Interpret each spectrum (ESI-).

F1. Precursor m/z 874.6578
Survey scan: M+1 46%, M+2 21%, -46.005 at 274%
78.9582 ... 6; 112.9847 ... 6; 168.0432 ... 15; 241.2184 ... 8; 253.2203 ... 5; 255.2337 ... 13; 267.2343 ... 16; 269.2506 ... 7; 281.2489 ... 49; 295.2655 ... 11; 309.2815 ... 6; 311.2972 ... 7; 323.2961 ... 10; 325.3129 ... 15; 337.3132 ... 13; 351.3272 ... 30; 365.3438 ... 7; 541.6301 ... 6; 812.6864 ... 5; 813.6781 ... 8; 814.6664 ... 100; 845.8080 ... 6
Composition C48H93NO10P-; not identified further. Class: Glycerophospholipids. Retention time: 13.3 min. Collision energy 25.

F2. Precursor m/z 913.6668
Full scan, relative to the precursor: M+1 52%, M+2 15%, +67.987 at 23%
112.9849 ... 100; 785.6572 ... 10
Best ion formula, uncertain: C48H95N2NaO10P-. This ion alone may not settle the call. Retention time: 13.3 min. Collision energy 25.

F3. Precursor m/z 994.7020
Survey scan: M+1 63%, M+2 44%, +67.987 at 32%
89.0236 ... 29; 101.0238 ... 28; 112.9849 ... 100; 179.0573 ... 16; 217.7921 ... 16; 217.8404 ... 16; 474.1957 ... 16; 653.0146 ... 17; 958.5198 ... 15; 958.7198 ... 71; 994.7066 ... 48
Best ion formula, uncertain: C53H101ClNO13-. This ion alone may not settle the call. Retention time: 13.3 min. Collision energy 25.

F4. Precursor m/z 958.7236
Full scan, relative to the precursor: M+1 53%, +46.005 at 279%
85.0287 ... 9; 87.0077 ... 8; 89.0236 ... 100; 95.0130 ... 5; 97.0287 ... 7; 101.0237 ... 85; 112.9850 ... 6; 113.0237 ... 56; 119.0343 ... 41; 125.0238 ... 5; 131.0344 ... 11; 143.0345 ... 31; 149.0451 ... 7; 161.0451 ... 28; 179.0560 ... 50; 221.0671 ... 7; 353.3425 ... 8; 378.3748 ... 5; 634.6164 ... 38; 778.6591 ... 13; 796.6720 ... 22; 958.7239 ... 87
Mass differences fit C6H12O6 to 778.6591, C12H20O10 to 634.6164. Composition C53H100NO13-; not identified further. Retention time: 13.3 min. Collision energy 25.

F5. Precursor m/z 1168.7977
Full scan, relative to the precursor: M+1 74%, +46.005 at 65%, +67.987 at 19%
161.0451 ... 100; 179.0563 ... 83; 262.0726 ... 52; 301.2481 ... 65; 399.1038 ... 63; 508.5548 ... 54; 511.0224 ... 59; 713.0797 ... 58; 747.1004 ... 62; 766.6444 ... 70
Best ion formula, uncertain: C60H114NO20-. Retention time: 13.4 min. Collision energy 25.
Candidates, with the chance of each: iGb3Cer d18:0/23:0, CCCCCCCCCCCCCCCCCCCCCCC(=O)NC(COC1OC(CO)C(OC2OC(CO)C(O)C(OC3OC(CO)C(O)C(O)C3O)C2O)C(O)C1O)C(O)CCCCCCCCCCCCCCC as [M+HCOO]- (0.20); Gb3Cer d18:0/23:0, CCCCCCCCCCCCCCCCCCCCCCC(=O)NC(COC1OC(CO)C(OC2OC(CO)C(OC3OC(CO)C(O)C(O)C3O)C(O)C2O)C(O)C1O)C(O)CCCCCCCCCCCCCCC as [M+HCOO]- (0.10); iGb3Cer d18:0/22:0, CCCCCCCCCCCCCCCCCCCCCC(=O)NC(COC1OC(CO)C(OC2OC(CO)C(O)C(OC3OC(CO)C(O)C(O)C3O)C2O)C(O)C1O)C(O)CCCCCCCCCCCCCCC as [M+CH3COO]- (0.06); CCCCCCCCCCCCCCCCCCCCCC(=O)NC(COC1OC(COC2OC(CO)C(OC3OC(CO)C(O)C(O)C3O)C(O)C2O)C(O)C(O)C1O)C(O)CCCCCCCCCCCCCCC as [M+CH3COO]- (0.04); other (0.60)

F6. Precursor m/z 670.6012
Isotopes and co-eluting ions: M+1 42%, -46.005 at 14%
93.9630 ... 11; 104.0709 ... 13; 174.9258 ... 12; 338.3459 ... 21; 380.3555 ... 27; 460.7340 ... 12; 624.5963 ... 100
Mass differences fit CH2O2 to 624.5963. Tentative formulas, best first: C40H80NO6-, score 0.91. Retention time: 13.2 min. Collision energy 25.

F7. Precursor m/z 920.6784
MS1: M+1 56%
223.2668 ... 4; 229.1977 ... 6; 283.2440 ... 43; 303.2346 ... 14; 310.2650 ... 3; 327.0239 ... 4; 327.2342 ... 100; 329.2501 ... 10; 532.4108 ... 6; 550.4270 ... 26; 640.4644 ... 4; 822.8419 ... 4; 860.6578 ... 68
Mass differences fit C2H4O2 to 860.6578. Peaks explained: 860.6578 C51H91NO7P-, 327.2342 C22H31O2-. Probably PC O-44:6, C52H94NO7P, as [M+HCOO]-. Retention time: 13.2 min. Collision energy 25.

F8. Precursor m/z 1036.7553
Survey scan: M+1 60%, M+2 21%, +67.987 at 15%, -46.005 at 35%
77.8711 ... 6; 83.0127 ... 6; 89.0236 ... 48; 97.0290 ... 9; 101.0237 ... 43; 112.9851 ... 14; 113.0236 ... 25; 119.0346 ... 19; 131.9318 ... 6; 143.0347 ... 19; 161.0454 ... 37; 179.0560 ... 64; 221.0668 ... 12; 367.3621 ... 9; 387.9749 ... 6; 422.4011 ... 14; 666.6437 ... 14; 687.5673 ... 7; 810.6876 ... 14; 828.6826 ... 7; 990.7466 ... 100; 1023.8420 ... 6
Best ion formula, uncertain: C55H106NO16-. Retention time: 13.2 min. Collision energy 25.

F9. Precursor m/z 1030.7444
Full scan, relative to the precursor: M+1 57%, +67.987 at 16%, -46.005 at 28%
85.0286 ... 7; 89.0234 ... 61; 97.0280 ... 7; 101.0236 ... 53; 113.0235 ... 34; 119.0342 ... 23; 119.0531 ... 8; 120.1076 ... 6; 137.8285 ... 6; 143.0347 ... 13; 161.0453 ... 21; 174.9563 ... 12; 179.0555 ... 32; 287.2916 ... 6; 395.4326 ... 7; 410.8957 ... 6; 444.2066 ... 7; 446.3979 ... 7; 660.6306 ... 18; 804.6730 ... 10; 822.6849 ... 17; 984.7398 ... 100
Mass differences fit CH2O2 to 984.7398. Fragments: 984.7398 C55H102NO13-, 822.6849 C49H92NO8-, 660.6306 C43H82NO3-, 161.0453 C6H9O5-. Composition C56H104NO15-; not identified further. Retention time: 13.2 min. Collision energy 25.

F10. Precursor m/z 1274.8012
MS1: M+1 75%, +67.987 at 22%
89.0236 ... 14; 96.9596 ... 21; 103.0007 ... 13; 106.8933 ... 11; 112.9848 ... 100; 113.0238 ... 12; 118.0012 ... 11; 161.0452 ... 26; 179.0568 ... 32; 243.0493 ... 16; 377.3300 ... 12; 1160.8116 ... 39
Best ion formula, uncertain: C64H115F3NO20-. This ion alone may not settle the call. Retention time: 13.4 min. Collision energy 25.

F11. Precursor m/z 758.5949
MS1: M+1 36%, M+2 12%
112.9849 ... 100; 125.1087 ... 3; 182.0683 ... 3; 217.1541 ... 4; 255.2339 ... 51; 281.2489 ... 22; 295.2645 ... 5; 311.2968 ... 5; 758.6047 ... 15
Composition C44H81NNaO7-; not identified further. This ion alone may not settle the call. Retention time: 13.2 min. Collision energy 25.

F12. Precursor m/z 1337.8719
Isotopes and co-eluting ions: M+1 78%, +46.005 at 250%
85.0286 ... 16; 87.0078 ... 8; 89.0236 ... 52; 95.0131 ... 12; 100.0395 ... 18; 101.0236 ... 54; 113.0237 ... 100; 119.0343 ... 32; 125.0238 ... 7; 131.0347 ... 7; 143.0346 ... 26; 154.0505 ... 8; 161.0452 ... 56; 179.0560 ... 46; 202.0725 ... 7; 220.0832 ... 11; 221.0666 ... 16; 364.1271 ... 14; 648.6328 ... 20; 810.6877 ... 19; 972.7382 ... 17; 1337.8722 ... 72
Assigned ions: 179.0560 C6H11O6-, 161.0452 C6H9O5-. Composition C68H125N2O23-; not identified further. Retention time: 13.2 min. Collision energy 25.

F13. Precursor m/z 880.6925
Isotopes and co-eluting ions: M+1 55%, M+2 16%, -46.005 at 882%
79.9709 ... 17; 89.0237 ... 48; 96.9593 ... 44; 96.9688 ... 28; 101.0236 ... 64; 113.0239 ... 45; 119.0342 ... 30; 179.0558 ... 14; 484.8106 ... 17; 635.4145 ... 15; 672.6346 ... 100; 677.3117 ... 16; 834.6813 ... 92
Fragments: 179.0558 C6H11O6-, 113.0239 C5H5O3-. Best ion formula, uncertain: C51H94NO10-. Retention time: 13.2 min. Collision energy 25.

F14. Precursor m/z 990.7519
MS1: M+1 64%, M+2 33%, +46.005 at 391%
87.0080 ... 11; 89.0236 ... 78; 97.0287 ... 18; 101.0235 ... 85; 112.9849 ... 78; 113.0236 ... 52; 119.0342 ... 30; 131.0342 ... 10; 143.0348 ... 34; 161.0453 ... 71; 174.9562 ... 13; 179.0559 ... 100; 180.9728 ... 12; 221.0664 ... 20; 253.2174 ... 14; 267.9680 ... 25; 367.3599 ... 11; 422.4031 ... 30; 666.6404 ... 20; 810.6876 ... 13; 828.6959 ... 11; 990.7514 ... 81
Mass differences fit C6H12O6 to 810.6876. Best ion formula, uncertain: C54H104NO14-. This ion alone may not settle the call. Retention time: 13.3 min. Collision energy 25.

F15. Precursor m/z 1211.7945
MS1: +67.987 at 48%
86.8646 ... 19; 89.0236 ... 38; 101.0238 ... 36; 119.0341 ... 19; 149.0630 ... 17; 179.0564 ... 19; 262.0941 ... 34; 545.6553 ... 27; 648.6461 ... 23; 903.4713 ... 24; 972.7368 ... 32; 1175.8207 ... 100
Likely formula C62H116N2O18 ([M+Cl]-, ion C62H116ClN2O18-). Retention time: 13.3 min. Collision energy 25.

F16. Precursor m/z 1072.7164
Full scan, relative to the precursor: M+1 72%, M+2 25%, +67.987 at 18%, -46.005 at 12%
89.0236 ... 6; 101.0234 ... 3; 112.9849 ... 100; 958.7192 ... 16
Best ion formula, uncertain: C55H103NNaO17-. This ion alone may not settle the call. Retention time: 13.2 min. Collision energy 25.

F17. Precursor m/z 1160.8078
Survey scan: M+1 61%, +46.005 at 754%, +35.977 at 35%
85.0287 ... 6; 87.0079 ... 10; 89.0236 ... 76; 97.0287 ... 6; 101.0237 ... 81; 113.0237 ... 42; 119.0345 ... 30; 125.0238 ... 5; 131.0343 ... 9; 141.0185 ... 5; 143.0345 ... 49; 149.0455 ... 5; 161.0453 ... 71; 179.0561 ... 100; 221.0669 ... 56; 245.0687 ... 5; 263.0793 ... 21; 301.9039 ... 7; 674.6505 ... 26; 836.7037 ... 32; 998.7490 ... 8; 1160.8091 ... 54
Tentatively iGb3Cer d18:1/26:1, CCCCCCCCC=CCCCCCCCCCCCCCCCC(=O)NC(COC1OC(CO)C(OC2OC(CO)C(O)C(OC3OC(CO)C(O)C(O)C3O)C2O)C(O)C1O)C(O)C=CCCCCCCCCCCCCC or a related isomer (C62H115NO18, [M-H]-). Retention time: 13.4 min. Collision energy 25.

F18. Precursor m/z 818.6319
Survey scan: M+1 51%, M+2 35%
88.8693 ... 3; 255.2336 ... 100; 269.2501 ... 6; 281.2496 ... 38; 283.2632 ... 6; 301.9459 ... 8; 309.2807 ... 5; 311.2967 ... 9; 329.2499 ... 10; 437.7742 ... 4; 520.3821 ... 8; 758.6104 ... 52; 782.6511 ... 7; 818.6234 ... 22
Mass differences fit C2H4O2 to 758.6104. A weak lead: PC O-36:1, C44H88NO7P, [M+HCOO]-. Retention time: 13.2 min. Collision energy 25.

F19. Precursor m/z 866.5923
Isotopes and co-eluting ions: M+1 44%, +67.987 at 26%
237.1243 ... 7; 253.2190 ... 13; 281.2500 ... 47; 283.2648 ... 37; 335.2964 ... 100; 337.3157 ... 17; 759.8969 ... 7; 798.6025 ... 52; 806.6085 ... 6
A weak lead: PE 40:2, C45H86NO8P, [M-H+HCOONa]-. This ion alone may not settle the call. Retention time: 13.3 min. Collision energy 25.

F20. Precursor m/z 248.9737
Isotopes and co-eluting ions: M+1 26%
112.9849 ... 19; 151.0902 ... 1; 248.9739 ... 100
Reads as inorganic or metal-containing ion. Retention time: 13.2 min. Collision energy 25.

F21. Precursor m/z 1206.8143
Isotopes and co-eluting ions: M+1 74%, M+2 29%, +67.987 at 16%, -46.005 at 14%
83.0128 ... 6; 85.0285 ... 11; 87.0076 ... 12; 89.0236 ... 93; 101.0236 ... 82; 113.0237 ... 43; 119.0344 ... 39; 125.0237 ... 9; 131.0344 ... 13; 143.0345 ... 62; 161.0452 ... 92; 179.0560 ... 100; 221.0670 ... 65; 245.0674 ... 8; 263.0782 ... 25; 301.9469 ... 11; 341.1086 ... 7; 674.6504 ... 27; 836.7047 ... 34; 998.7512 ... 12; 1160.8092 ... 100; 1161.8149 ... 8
Mass differences fit CH2O2 to 1160.8092. Best ion formula, uncertain: C63H116NO20-. This ion alone may not settle the call. Retention time: 13.4 min. Collision energy 25.

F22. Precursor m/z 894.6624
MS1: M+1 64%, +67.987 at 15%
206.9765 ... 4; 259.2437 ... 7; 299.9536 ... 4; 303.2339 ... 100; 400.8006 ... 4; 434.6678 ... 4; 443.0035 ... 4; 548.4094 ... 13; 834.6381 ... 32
A weak lead: PC O-42:5, C50H92NO7P, [M+HCOO]-. Retention time: 13.3 min. Collision energy 25.

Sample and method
Organism or sample type: Homo sapiens
Acquired on: ABI Sciex 6600 TripleTOF
Preparation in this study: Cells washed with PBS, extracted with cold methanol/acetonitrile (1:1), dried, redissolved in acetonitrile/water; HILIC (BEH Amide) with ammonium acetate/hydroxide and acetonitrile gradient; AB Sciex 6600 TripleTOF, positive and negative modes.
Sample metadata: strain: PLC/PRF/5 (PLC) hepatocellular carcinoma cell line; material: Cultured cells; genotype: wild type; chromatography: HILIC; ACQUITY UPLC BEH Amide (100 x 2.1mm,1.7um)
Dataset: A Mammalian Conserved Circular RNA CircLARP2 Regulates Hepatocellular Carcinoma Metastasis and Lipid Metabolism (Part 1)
